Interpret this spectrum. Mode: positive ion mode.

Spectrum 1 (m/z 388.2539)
{"mz": [87.0445, 89.0602, 90.0635, 133.0859, 137.0596, 177.0546, 177.1120, 179.0702, 195.0652, 371.2274], "intensity": [5, 100, 6, 62, 37, 15, 15, 28, 6, 17], "ann": ["C4H7O2+", "C4H9O2+ (piece *CCOCCO)", "", "C6H13O3+ (piece *CCOCCOCCO)", "C8H9O2+", "C10H9O3+", "C8H17O4+ (piece *CCOCCOCCOCCO)", "C10H11O3+", "C10H11O4+", "C16H35O9+ loss of NH3"]}
Assignment: Likely Octaethylene glycol, OCCOCCOCCOCCOCCOCCOCCOCCO (C16H34O9, [M+NH4]+). Likely class: Organooxygen compounds. (p = 0.76). tR 140 s.
Structure candidates for C16H34O9 [M+NH4]+, most likely first: Octaethylene glycol, OCCOCCOCCOCCOCCOCCOCCOCCO 76%; none of these 24%

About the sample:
Organism or sample type: Homo sapiens
Acquired on: Q Exactive
Study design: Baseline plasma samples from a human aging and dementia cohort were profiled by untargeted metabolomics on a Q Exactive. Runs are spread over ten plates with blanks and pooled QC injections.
Run details: material: blood plasma
Project: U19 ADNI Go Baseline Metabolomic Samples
